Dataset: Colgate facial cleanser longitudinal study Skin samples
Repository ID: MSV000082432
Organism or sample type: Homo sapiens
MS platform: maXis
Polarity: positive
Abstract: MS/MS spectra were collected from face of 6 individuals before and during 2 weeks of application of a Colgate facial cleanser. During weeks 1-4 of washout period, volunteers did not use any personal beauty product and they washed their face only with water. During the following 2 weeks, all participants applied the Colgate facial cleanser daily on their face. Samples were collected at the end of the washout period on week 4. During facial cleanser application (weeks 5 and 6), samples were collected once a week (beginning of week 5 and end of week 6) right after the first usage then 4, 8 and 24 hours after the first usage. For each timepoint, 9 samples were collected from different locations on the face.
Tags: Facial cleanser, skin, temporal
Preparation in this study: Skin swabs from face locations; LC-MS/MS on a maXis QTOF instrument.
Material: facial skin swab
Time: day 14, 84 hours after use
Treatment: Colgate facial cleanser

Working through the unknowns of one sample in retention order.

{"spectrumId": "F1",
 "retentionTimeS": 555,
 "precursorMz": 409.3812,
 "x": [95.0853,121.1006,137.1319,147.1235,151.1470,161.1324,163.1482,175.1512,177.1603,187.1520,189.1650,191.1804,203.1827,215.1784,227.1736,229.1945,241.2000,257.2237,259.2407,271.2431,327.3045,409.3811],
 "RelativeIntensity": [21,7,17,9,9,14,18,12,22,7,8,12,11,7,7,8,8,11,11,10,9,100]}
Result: Ion formula probably C30H49+. Estimated probability 0.82.
Assigned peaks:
  95.0853 = C7H11+
  121.1006 = C9H13+
  137.1319 = C10H17+
  151.1470 = C11H19+
  161.1324 = C12H17+
  163.1482 = C12H19+
  189.1650 = C14H21+
  191.1804 = C14H23+
  215.1784 = C16H23+
  229.1945 = C17H25+
  259.2407 = C19H31+
  271.2431 = C20H31+
  327.3045 = C24H39+
  409.3811 = C30H49+ precursor

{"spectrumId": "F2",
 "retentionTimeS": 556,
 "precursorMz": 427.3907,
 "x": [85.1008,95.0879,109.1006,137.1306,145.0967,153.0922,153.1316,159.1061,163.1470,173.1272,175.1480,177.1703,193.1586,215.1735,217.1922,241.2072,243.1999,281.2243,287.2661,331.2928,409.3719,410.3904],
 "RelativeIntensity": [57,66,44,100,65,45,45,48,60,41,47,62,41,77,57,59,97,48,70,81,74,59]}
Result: The ion is C30H51O+. This scan alone may not settle the call. Some main peaks are unassigned, so the spectrum may be mixed.

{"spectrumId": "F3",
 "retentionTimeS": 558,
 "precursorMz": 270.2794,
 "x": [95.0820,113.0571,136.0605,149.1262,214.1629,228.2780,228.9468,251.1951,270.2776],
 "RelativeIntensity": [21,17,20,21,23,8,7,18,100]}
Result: Ion formula probably C17H36NO+. This scan alone may not settle the call. Some main peaks are unassigned, so the spectrum may be mixed.

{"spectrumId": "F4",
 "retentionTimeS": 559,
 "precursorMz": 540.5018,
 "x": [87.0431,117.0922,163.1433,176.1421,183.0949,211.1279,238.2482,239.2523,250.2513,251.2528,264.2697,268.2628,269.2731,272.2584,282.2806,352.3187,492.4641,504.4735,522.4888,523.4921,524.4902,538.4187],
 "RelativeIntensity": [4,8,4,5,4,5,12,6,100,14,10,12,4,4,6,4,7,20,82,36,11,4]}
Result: The ion is C33H66NO4+. This scan alone may not settle the call. Estimated probability 0.96.
Assigned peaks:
  87.0431 = C4H7O2+
  176.1421 = C12H18N+
  250.2513 = C17H32N+
  264.2697 = C18H34N+
  268.2628 = C17H34NO+
  272.2584 = C16H34NO2+
  282.2806 = C18H36NO+
  352.3187 = C22H42NO2+
  504.4735 = C33H62NO2+
  522.4888 = C33H64NO3+

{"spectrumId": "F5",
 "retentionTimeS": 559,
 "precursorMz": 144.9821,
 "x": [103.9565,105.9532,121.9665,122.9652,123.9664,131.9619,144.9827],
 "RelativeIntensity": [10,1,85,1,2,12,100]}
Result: Ion formula probably C5H2N2NaS+. This scan alone may not settle the call.

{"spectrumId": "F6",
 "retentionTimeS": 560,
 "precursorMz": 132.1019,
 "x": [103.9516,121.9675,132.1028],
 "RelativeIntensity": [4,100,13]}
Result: Ion formula probably C6H14NO2+. Some main peaks are unassigned, so the spectrum may be mixed.

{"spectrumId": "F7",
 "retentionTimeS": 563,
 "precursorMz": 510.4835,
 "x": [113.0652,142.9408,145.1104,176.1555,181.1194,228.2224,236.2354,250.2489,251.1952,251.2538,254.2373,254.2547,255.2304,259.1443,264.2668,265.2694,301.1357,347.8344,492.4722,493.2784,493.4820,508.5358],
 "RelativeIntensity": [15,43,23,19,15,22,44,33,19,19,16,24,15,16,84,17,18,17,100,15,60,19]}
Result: Ion formula probably C32H64NO3+.

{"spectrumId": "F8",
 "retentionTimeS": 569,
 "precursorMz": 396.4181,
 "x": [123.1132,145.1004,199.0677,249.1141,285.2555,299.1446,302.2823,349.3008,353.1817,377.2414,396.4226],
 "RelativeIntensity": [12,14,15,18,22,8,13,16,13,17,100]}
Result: Ion formula probably C26H54NO+. This scan alone may not settle the call.

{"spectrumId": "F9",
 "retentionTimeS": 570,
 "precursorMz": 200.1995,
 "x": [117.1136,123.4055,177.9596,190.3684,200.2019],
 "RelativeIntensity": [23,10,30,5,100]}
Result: The ion is C12H26NO+. This scan alone may not settle the call.

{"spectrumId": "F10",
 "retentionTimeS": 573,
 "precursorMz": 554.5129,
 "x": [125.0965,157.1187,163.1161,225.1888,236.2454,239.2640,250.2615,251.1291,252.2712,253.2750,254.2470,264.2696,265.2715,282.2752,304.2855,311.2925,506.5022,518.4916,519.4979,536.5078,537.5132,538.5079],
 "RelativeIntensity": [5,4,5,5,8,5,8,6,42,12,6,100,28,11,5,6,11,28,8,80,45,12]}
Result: Likely formula C34H67NO4 ([M+H]+, ion C34H68NO4+).

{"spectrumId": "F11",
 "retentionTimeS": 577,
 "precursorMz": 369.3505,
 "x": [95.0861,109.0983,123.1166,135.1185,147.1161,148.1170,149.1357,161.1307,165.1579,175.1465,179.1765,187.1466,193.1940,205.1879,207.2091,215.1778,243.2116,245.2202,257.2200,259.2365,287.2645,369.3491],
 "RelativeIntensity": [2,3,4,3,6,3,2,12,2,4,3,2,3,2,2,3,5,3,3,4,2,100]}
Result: The ion is C27H45+. This scan alone may not settle the call.

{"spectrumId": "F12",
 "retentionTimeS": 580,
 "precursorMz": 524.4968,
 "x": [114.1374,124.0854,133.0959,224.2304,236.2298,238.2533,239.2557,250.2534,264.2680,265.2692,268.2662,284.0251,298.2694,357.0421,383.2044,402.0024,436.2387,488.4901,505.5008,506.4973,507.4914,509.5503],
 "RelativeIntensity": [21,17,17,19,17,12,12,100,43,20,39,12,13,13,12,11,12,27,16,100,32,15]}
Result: Small ions: 133.0959 C5H13N2O2+.

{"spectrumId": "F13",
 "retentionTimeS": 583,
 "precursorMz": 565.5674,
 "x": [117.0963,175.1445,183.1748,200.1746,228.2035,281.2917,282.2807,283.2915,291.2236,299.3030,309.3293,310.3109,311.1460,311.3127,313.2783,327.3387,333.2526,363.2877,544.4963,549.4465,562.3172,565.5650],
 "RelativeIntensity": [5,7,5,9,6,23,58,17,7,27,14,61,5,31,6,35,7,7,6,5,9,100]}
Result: Ion formula probably C36H73N2O2+. Estimated probability 0.58.
Assigned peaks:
  175.1445 = C8H19N2O2+
  183.1748 = C12H23O+
  282.2807 = C18H36NO+
  299.3030 = C18H39N2O+
  310.3109 = C20H40NO+
  327.3387 = C20H43N2O+
  565.5650 = C36H73N2O2+ precursor
Candidates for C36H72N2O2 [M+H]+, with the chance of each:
  N-[2-(hexadecanoylamino)ethyl]octadecanamide, CCCCCCCCCCCCCCCCCC(=O)NCCNC(=O)CCCCCCCCCCCCCCC, p=34%
  N-[4-(hexadecanoylamino)butyl]hexadecanamide, CCCCCCCCCCCCCCCC(=O)NCCCCNC(=O)CCCCCCCCCCCCCCC, p=7%
  something else, p=59%

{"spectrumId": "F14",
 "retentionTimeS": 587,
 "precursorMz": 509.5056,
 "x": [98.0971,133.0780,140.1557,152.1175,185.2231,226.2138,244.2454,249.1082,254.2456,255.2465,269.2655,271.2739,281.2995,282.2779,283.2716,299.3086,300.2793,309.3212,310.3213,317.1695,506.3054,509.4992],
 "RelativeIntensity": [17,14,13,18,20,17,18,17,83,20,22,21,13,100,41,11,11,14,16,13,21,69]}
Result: Ion formula probably C32H65N2O2+. This scan alone may not settle the call. Estimated probability 0.77.
Assigned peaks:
  98.0971 = C6H12N+
  254.2456 = C16H32NO+
  271.2739 = C16H35N2O+
  282.2779 = C18H36NO+
  283.2716 = C17H35N2O+
  509.4992 = C32H65N2O2+ precursor
Candidates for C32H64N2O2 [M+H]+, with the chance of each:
  N-[2-(tetradecanoylamino)ethyl]hexadecanamide, CCCCCCCCCCCCCCCC(=O)NCCNC(=O)CCCCCCCCCCCCC, p=10%
  something else, p=90%

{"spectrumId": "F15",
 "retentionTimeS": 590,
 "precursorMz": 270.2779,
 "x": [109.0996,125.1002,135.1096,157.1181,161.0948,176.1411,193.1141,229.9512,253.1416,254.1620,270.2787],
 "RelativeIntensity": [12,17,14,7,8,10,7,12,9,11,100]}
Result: Ion formula probably C17H36NO+. This scan alone may not settle the call.
